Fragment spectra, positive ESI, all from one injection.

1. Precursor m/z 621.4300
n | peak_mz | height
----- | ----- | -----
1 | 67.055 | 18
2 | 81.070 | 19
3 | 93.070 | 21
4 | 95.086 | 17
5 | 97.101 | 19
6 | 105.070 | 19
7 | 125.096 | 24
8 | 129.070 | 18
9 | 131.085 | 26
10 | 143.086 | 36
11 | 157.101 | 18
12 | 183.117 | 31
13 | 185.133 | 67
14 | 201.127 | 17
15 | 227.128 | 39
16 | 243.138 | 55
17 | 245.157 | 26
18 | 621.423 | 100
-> Fragments with one fitting formula: 157.101 C12H13+, 143.086 C11H11+, 131.085 C10H11+, 129.070 C10H9+, 105.070 C8H9+, 97.101 C7H13+, 95.086 C7H11+, 93.070 C7H9+, 81.070 C6H9+, 67.055 C5H7+. Formula: undetermined. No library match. Eluted at 212 s.

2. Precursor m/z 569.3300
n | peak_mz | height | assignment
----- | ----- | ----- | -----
1 | 59.050 | 20 | C3H7O+
2 | 81.070 | 17 | C6H9+
3 | 89.060 | 28 | C4H9O2+
4 | 97.101 | 28 | C7H13+
5 | 99.044 | 23 | C5H7O2+
6 | 107.086 | 23 | C8H11+
7 | 109.101 | 22 | C8H13+
8 | 123.080 | 17 | C8H11O+
9 | 125.096 | 47 | C8H13O+
10 | 133.101 | 16 | C10H13+
11 | 143.107 | 21 | C8H15O2+
12 | 149.060 | 16 | C9H9O2+
13 | 183.100 | 16 | 
14 | 211.094 | 16 | C9H16NaO4+
15 | 227.128 | 19 | C12H19O4+
16 | 381.226 | 28 | 
17 | 409.219 | 24 | C20H34NaO7+
18 | 569.333 | 100 | precursor
-> Ion C28H50NaO10+, likely [M+Na]+ of C28H50O10; structure open. Another ion of the same compound would help confirm this. Eluted at 213 s.

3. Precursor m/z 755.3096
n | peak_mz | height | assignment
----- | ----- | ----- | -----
1 | 67.055 | 28 | C5H7+
2 | 79.054 | 28 | C6H7+
3 | 81.070 | 30 | C6H9+
4 | 83.049 | 28 | C5H7O+
5 | 91.054 | 51 | C7H7+
6 | 93.070 | 51 | C7H9+
7 | 95.049 | 68 | C6H7O+
8 | 105.070 | 33 | C8H9+
9 | 117.070 | 41 | C9H9+
10 | 129.070 | 38 | C10H9+
11 | 131.086 | 44 | C10H11+
12 | 141.070 | 28 | C11H9+
13 | 143.086 | 32 | C11H11+
14 | 167.086 | 48 | C13H11+
15 | 169.101 | 43 | C13H13+
16 | 195.117 | 90 | C15H15+
17 | 253.159 | 100 | C18H21O+
18 | 755.312 | 29 | precursor
-> Best ion formula, uncertain: C34H52NaO17+. Another ion of the same compound would help confirm this. Eluted at 209 s.

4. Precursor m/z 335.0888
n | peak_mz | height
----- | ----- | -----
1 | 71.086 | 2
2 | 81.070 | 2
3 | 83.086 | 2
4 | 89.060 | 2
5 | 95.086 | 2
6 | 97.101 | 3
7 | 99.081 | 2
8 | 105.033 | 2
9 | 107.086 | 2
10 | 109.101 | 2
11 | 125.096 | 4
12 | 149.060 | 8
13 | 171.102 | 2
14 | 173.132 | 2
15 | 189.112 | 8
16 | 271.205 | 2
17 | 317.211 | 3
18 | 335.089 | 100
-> The ion is C18H16NaO5+. Another ion of the same compound would help confirm this. Eluted at 213 s.

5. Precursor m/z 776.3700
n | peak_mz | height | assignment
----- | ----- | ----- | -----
1 | 91.054 | 27 | C7H7+
2 | 93.070 | 24 | C7H9+
3 | 95.049 | 40 | C6H7O+
4 | 117.070 | 23 | C9H9+
5 | 129.070 | 20 | C10H9+
6 | 131.085 | 19 | C10H11+
7 | 143.086 | 19 | C11H11+
8 | 155.085 | 15 | C12H11+
9 | 157.101 | 19 | C12H13+
10 | 167.086 | 17 | C13H11+
11 | 169.101 | 18 | C13H13+
12 | 195.117 | 24 | C15H15+
13 | 221.133 | 22 | C17H17+
14 | 279.174 | 100 | C20H23O+
15 | 280.177 | 21 | 
16 | 339.196 | 63 | C22H27O3+
17 | 340.199 | 14 | 
18 | 399.216 | 18 | C24H31O5+
-> Ion C36H58NO17+, likely [M+NH4]+ of C36H54O17; structure open. Eluted at 214 s.

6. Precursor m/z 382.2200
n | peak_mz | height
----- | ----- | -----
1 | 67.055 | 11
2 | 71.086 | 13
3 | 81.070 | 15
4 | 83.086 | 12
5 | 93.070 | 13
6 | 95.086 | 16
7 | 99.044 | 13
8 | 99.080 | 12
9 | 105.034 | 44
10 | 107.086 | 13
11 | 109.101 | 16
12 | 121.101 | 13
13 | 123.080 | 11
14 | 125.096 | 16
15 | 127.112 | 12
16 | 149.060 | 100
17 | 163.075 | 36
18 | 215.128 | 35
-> Fragments with one fitting formula: 121.101 C9H13+, 109.101 C8H13+, 107.086 C8H11+, 95.086 C7H11+, 93.070 C7H9+, 83.086 C6H11+, 81.070 C6H9+, 71.086 C5H11+, 67.055 C5H7+. Candidate ion formulas, none certain: C20H32NO6+, score 0.25. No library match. Eluted at 214 s.

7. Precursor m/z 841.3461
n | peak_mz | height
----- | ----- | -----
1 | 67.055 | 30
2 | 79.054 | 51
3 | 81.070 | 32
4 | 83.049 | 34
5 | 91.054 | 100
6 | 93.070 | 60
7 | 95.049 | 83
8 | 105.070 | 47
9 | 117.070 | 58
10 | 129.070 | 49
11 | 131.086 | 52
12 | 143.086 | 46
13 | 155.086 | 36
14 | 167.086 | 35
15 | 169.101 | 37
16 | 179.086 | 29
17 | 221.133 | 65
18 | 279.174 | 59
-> Fragments with one fitting formula: 169.101 C13H13+, 155.086 C12H11+, 143.086 C11H11+, 131.086 C10H11+, 129.070 C10H9+, 117.070 C9H9+, 105.070 C8H9+, 93.070 C7H9+, 91.054 C7H7+, 81.070 C6H9+, 79.054 C6H7+, 67.055 C5H7+. Formula: undetermined. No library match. Eluted at 215 s.

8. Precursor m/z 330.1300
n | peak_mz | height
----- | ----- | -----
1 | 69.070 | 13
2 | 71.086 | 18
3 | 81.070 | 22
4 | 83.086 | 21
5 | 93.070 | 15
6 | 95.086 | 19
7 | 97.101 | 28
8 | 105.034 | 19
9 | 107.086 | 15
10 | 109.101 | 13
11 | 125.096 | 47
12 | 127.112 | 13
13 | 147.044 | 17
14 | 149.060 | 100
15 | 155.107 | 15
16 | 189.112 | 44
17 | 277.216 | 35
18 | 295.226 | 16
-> Losses from the precursor: C2H8NO4P to 189.112. Fragments with one fitting formula: 109.101 C8H13+, 107.086 C8H11+, 97.101 C7H13+, 95.086 C7H11+, 93.070 C7H9+, 83.086 C6H11+, 81.070 C6H9+, 71.086 C5H11+, 69.070 C5H9+. Candidate ion formulas, none certain: C13H20N3O7+, score 0.17. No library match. Eluted at 214 s.

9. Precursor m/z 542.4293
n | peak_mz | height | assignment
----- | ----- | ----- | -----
1 | 55.055 | 10 | C4H7+
2 | 57.070 | 10 | C4H9+
3 | 59.050 | 15 | C3H7O+
4 | 69.070 | 33 | C5H9+
5 | 81.070 | 13 | C6H9+
6 | 83.086 | 20 | C6H11+
7 | 89.060 | 100 | C4H9O2+
8 | 95.086 | 13 | C7H11+
9 | 97.101 | 26 | C7H13+
10 | 107.086 | 11 | C8H11+
11 | 109.101 | 14 | C8H13+
12 | 111.117 | 23 | C8H15+
13 | 125.096 | 13 | C8H13O+
14 | 133.086 | 68 | C6H13O3+
15 | 143.107 | 10 | C8H15O2+
16 | 177.112 | 18 | C8H17O4+
17 | 327.201 | 18 | C14H31O8+
18 | 507.390 | 13 | C27H55O8+
-> Ion C27H60NO9+, likely [M+NH4]+ of C27H56O9; structure open. Likely class: Organooxygen compounds. Eluted at 212 s.
Ranked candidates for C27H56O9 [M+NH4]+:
  CCCCCCCCCCCC(O)COCCOCCOCCOCCOCCOCCOCCO (in silico): 9%
  CCCCCCCCCCCCOCOCCOCCOCCOCCOCCOCCOCCO: 5%
  something else: 86%

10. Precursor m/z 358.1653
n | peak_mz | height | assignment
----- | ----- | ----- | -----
1 | 69.070 | 19 | C5H9+
2 | 71.086 | 17 | C5H11+
3 | 79.054 | 16 | C6H7+
4 | 81.070 | 26 | C6H9+
5 | 93.070 | 20 | C7H9+
6 | 95.086 | 29 | C7H11+
7 | 97.101 | 16 | C7H13+
8 | 99.081 | 23 | C6H11O+
9 | 105.034 | 31 | C7H5O+
10 | 107.086 | 24 | C8H11+
11 | 109.101 | 16 | C8H13+
12 | 121.101 | 18 | C9H13+
13 | 123.081 | 21 | C8H11O+
14 | 125.096 | 32 | C8H13O+
15 | 141.091 | 20 | C8H13O2+
16 | 147.044 | 30 | C9H7O2+
17 | 149.060 | 100 | C9H9O2+
18 | 187.097 | 17 | C9H15O4+
-> Best ion formula, uncertain: C20H24NO5+. Eluted at 213 s.

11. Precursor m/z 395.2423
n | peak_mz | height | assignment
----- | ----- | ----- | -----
1 | 83.049 | 3 | C5H7O+
2 | 89.060 | 3 | 
3 | 93.070 | 3 | C7H9+
4 | 95.086 | 4 | C7H11+
5 | 99.044 | 4 | C5H7O2+
6 | 105.034 | 3 | C7H5O+
7 | 113.060 | 4 | C6H9O2+
8 | 123.081 | 3 | C8H11O+
9 | 125.096 | 6 | C8H13O+
10 | 127.111 | 3 | C8H15O+
11 | 155.107 | 3 | C9H15O2+
12 | 163.075 | 3 | C10H11O2+
13 | 211.169 | 10 | C13H23O2+
14 | 335.188 | 8 | C19H27O5+
15 | 336.192 | 3 | 
16 | 353.201 | 8 | 
17 | 371.211 | 5 | 
18 | 395.243 | 100 | precursor
-> Best ion formula, uncertain: C22H35O6+. This spectrum alone may not be enough to confirm it. Eluted at 210 s.

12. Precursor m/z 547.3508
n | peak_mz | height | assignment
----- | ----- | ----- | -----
1 | 55.055 | 23 | C4H7+
2 | 67.055 | 13 | C5H7+
3 | 79.055 | 15 | C6H7+
4 | 81.070 | 15 | C6H9+
5 | 83.086 | 21 | C6H11+
6 | 97.101 | 61 | C7H13+
7 | 107.086 | 25 | C8H11+
8 | 125.096 | 100 | C8H13O+
9 | 143.107 | 17 | C8H15O2+
10 | 153.091 | 13 | C9H13O2+
11 | 171.102 | 10 | C9H15O3+
12 | 189.112 | 66 | C9H17O4+
13 | 217.144 | 19 | C11H21O4+
14 | 227.128 | 27 | C12H19O4+
15 | 245.138 | 25 | C12H21O5+
16 | 359.242 | 19 | C19H35O6+
17 | 369.227 | 24 | C20H33O6+
18 | 387.238 | 41 | C20H35O7+
-> Best ion formula, uncertain: C28H51O10+. Another ion of the same compound would help confirm this. Eluted at 212 s.

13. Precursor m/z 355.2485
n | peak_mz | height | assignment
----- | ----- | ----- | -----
1 | 93.070 | 13 | C7H9+
2 | 95.086 | 10 | C7H11+
3 | 99.044 | 31 | C5H7O2+
4 | 99.080 | 32 | C6H11O+
5 | 105.034 | 28 | C7H5O+
6 | 109.101 | 9 | C8H13+
7 | 127.075 | 26 | C7H11O2+
8 | 149.060 | 100 | C9H9O2+
9 | 150.063 | 12 | 
10 | 151.112 | 8 | C10H15O+
11 | 157.086 | 14 | C8H13O3+
12 | 163.075 | 65 | C10H11O2+
13 | 164.079 | 9 | 
14 | 171.102 | 25 | C9H15O3+
15 | 189.091 | 13 | C12H13O2+
16 | 263.201 | 10 | C17H27O2+
17 | 281.211 | 17 | C17H29O3+
18 | 355.247 | 27 | precursor
-> Best ion formula, uncertain: C20H35O5+. A better scan would help confirm this. Eluted at 210 s.

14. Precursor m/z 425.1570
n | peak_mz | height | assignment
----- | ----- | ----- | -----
1 | 57.034 | 26 | C3H5O+
2 | 59.050 | 16 | C3H7O+
3 | 71.049 | 7 | C4H7O+
4 | 81.070 | 7 | C6H9+
5 | 95.086 | 7 | C7H11+
6 | 99.044 | 15 | C5H7O2+
7 | 99.081 | 8 | C6H11O+
8 | 105.034 | 6 | C7H5O+
9 | 107.086 | 8 | C8H11+
10 | 109.101 | 6 | C8H13+
11 | 115.076 | 6 | C6H11O2+
12 | 123.080 | 6 | C8H11O+
13 | 125.096 | 6 | C8H13O+
14 | 127.111 | 6 | C8H15O+
15 | 149.060 | 13 | C9H9O2+
16 | 157.123 | 10 | C9H17O2+
17 | 163.076 | 5 | C10H11O2+
18 | 425.158 | 100 | precursor
-> Best ion formula, uncertain: C22H26NaO7+. Another ion of the same compound would help confirm this. Eluted at 210 s.

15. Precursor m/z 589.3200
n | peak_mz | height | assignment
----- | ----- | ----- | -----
1 | 55.055 | 13 | C4H7+
2 | 83.086 | 30 | C6H11+
3 | 97.101 | 41 | C7H13+
4 | 107.086 | 16 | C8H11+
5 | 111.080 | 13 | C7H11O+
6 | 123.080 | 16 | C8H11O+
7 | 125.096 | 61 | C8H13O+
8 | 153.091 | 13 | C9H13O2+
9 | 171.102 | 16 | C9H15O3+
10 | 175.097 | 14 | C8H15O4+
11 | 189.112 | 51 | C9H17O4+
12 | 213.112 | 25 | C11H17O4+
13 | 227.128 | 100 | C12H19O4+
14 | 245.138 | 38 | C12H21O5+
15 | 293.211 | 17 | C18H29O3+
16 | 383.206 | 17 | C20H31O7+
17 | 397.222 | 12 | C21H33O7+
18 | 401.217 | 24 | C20H33O8+
-> Best ion formula, uncertain: C29H49O12+. Eluted at 213 s.

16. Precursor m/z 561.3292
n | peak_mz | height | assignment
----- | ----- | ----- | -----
1 | 55.055 | 31 | C4H7+
2 | 59.050 | 26 | C3H7O+
3 | 67.055 | 19 | C5H7+
4 | 81.070 | 17 | C6H9+
5 | 83.086 | 62 | C6H11+
6 | 97.101 | 64 | C7H13+
7 | 107.086 | 27 | C8H11+
8 | 111.080 | 39 | C7H11O+
9 | 125.096 | 100 | C8H13O+
10 | 171.102 | 17 | C9H15O3+
11 | 175.097 | 43 | C8H15O4+
12 | 189.112 | 75 | C9H17O4+
13 | 213.112 | 44 | C11H17O4+
14 | 227.128 | 87 | C12H19O4+
15 | 245.138 | 32 | C12H21O5+
16 | 355.212 | 22 | C19H31O6+
17 | 373.223 | 30 | C19H33O7+
18 | 401.217 | 18 | C20H33O8+
-> Best ion formula, uncertain: C28H49O11+. Eluted at 210 s.

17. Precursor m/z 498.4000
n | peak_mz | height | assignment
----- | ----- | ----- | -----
1 | 55.055 | 11 | C4H7+
2 | 57.070 | 13 | C4H9+
3 | 69.070 | 40 | C5H9+
4 | 81.070 | 14 | C6H9+
5 | 83.086 | 26 | C6H11+
6 | 89.060 | 100 | C4H9O2+
7 | 95.086 | 19 | C7H11+
8 | 97.101 | 25 | C7H13+
9 | 99.044 | 11 | C5H7O2+
10 | 109.101 | 13 | C8H13+
11 | 111.117 | 29 | C8H15+
12 | 125.096 | 12 | C8H13O+
13 | 125.133 | 11 | C9H17+
14 | 133.086 | 76 | C6H13O3+
15 | 177.112 | 20 | C8H17O4+
16 | 233.079 | 20 | 
17 | 283.175 | 34 | C12H27O7+
18 | 463.364 | 27 | C25H51O7+
-> Tentatively CCCCCCCCCCCOCCOCCOCCOCCOCCOCCOCCO or a related isomer (C25H52O8, [M+NH4]+). Eluted at 211 s.
Ranked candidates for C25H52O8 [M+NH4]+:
  CCCCCCCCCCCC(O)COCCOCCOCCOCCOCCOCCO (in silico): 10%
  CCCCCCCCCCCOCCOCCOCCOCCOCCOCCOCCO: 4%
  something else: 86%

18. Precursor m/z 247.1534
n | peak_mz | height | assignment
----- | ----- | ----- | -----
1 | 57.070 | 11 | C4H9+
2 | 71.013 | 18 | C3H3O2+
3 | 89.023 | 100 | C3H5O3+
4 | 90.027 | 4 | 
5 | 124.087 | 8 | 
6 | 145.086 | 6 | C7H13O3+
7 | 173.081 | 2 | 
-> [M+H]+ of C12H22O5; best candidate, uncertain: dibutyl (s)-malate, CCCCOC(=O)CC(O)C(=O)OCCCC. Likely class: Hydroxy acids and derivatives. Eluted at 210 s.
Ranked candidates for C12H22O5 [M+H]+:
  dibutyl (s)-malate, CCCCOC(=O)CC(O)C(=O)OCCCC: 67%
  something else: 33%

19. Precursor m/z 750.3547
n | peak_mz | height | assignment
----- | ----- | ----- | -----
1 | 83.049 | 19 | C5H7O+
2 | 91.054 | 26 | C7H7+
3 | 93.070 | 19 | C7H9+
4 | 95.049 | 100 | C6H7O+
5 | 105.070 | 16 | C8H9+
6 | 117.070 | 21 | C9H9+
7 | 129.070 | 19 | C10H9+
8 | 131.086 | 19 | C10H11+
9 | 143.086 | 16 | C11H11+
10 | 155.086 | 16 | C12H11+
11 | 167.086 | 21 | C13H11+
12 | 169.101 | 22 | C13H13+
13 | 195.117 | 58 | C15H15+
14 | 211.148 | 33 | C16H19+
15 | 235.148 | 20 | C18H19+
16 | 253.159 | 87 | C18H21O+
17 | 254.162 | 17 | 
18 | 313.179 | 61 | C20H25O3+
-> Ion C34H56NO17+, likely [M+NH4]+ of C34H52O17; structure open. Eluted at 209 s.

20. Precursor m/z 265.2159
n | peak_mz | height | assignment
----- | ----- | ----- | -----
1 | 57.070 | 29 | C4H9+
2 | 67.055 | 38 | C5H7+
3 | 71.013 | 15 | C3H3O2+
4 | 81.070 | 44 | C6H9+
5 | 87.044 | 11 | C4H7O2+
6 | 89.023 | 100 | 
7 | 93.070 | 9 | C7H9+
8 | 95.086 | 27 | C7H11+
9 | 109.101 | 18 | C8H13+
10 | 123.117 | 22 | C9H15+
11 | 130.999 | 9 | 
12 | 135.081 | 14 | C9H11O+
13 | 140.005 | 17 | 
14 | 145.086 | 12 | 
15 | 154.002 | 21 | 
16 | 182.034 | 13 | 
17 | 219.054 | 11 | 
18 | 265.216 | 45 | precursor
-> The ion is C17H29O2+. A better scan would help confirm this. Eluted at 210 s.

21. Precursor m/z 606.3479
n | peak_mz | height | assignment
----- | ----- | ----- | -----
1 | 83.086 | 27 | C6H11+
2 | 97.101 | 31 | C7H13+
3 | 111.080 | 13 | C7H11O+
4 | 125.096 | 48 | C8H13O+
5 | 153.091 | 13 | C9H13O2+
6 | 157.086 | 11 | C8H13O3+
7 | 171.102 | 14 | C9H15O3+
8 | 175.097 | 22 | C8H15O4+
9 | 189.112 | 46 | C9H17O4+
10 | 213.112 | 42 | C11H17O4+
11 | 227.128 | 100 | C12H19O4+
12 | 228.131 | 10 | 
13 | 245.138 | 13 | C12H21O5+
14 | 383.207 | 29 | C20H31O7+
15 | 397.222 | 16 | C21H33O7+
16 | 401.217 | 43 | C20H33O8+
17 | 415.233 | 22 | C21H35O8+
18 | 553.300 | 9 | C29H45O10+
-> Best ion formula, uncertain: C29H52NO12+. Eluted at 213 s.

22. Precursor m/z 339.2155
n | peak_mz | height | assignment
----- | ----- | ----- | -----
1 | 71.086 | 4 | C5H11+
2 | 81.070 | 5 | C6H9+
3 | 85.065 | 4 | C5H9O+
4 | 95.086 | 6 | C7H11+
5 | 99.044 | 3 | C5H7O2+
6 | 99.081 | 5 | C6H11O+
7 | 105.034 | 4 | C7H5O+
8 | 107.086 | 5 | C8H11+
9 | 109.101 | 4 | C8H13+
10 | 123.080 | 3 | C8H11O+
11 | 127.075 | 3 | C7H11O2+
12 | 149.060 | 8 | C9H9O2+
13 | 151.112 | 3 | C10H15O+
14 | 163.075 | 8 | C10H11O2+
15 | 189.091 | 4 | 
16 | 191.107 | 3 | C12H15O2+
17 | 211.094 | 11 | 
18 | 339.215 | 100 | precursor
-> Ion C19H31O5+, likely [M+H]+ of C19H30O5; structure open. A better scan would help confirm this. Eluted at 211 s.
Ranked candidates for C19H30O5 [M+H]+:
  idebenone, COC1=C(OC)C(=O)C(CCCCCCCCCCO)=C(C)C1=O: 22%
  something else: 78%

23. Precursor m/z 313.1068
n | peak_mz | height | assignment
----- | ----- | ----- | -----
1 | 57.070 | 5 | C4H9+
2 | 67.055 | 6 | C5H7+
3 | 71.086 | 5 | 
4 | 81.070 | 8 | C6H9+
5 | 93.070 | 5 | C7H9+
6 | 95.086 | 8 | C7H11+
7 | 97.101 | 5 | 
8 | 99.080 | 5 | C6H11O+
9 | 105.034 | 26 | C7H5O+
10 | 107.085 | 5 | C8H11+
11 | 109.101 | 8 | 
12 | 119.049 | 13 | C8H7O+
13 | 125.096 | 10 | 
14 | 147.044 | 21 | C9H7O2+
15 | 149.060 | 100 | C9H9O2+
16 | 150.063 | 9 | 
17 | 189.112 | 5 | 
18 | 277.216 | 7 | 
-> Ion C18H17O5+, likely [M+H]+ of C18H16O5; structure open. Eluted at 214 s.

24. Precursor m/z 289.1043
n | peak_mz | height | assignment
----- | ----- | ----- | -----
1 | 57.070 | 7 | C4H9+
2 | 69.070 | 5 | C5H9+
3 | 71.050 | 6 | C4H7O+
4 | 71.086 | 4 | C5H11+
5 | 81.070 | 8 | C6H9+
6 | 90.977 | 9 | 
7 | 95.085 | 12 | C7H11+
8 | 99.080 | 5 | C6H11O+
9 | 109.102 | 6 | C8H13+
10 | 113.060 | 11 | C6H9O2+
11 | 115.076 | 7 | C6H11O2+
12 | 123.080 | 6 | C8H11O+
13 | 125.096 | 6 | C8H13O+
14 | 141.018 | 5 | C6H5O4+
15 | 141.091 | 11 | C8H13O2+
16 | 159.029 | 32 | C6H7O5+
17 | 173.132 | 4 | 
18 | 289.104 | 100 | precursor
-> Best ion formula, uncertain: C14H18NaO5+. Eluted at 213 s.

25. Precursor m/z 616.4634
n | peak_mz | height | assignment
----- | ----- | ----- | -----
1 | 57.034 | 7 | C3H5O+
2 | 59.050 | 100 | C3H7O+
3 | 60.053 | 3 | 
4 | 115.075 | 5 | C6H11O2+
5 | 117.091 | 38 | C6H13O2+
6 | 118.094 | 2 | 
7 | 175.133 | 15 | C9H19O3+
8 | 233.175 | 5 | C12H25O4+
9 | 447.346 | 2 | 
-> [M+NH4]+ of C30H62O11, probably PPG (10), CC(O)COC(C)COC(C)COC(C)COC(C)COC(C)COC(C)COC(C)COC(C)COC(C)CO. Likely class: Organooxygen compounds. Eluted at 211 s.
Ranked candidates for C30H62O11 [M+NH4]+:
  PPG (10), CC(O)COC(C)COC(C)COC(C)COC(C)COC(C)COC(C)COC(C)COC(C)COC(C)CO: 81%
  CC(O)COC(C)COC(C)COC(C)COC(C)COCC(C)OCC(C)OCC(C)OCC(C)OCC(C)O: 6%
  something else: 13%

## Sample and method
Sample origin: Homo sapiens
Instrument: Q Exactive
Sample metadata: method: C18 reverse phase, positive ESI, Q Exactive; extract: ethanol-water (9:1); material: oral cavity swab; time: day 5
Accession: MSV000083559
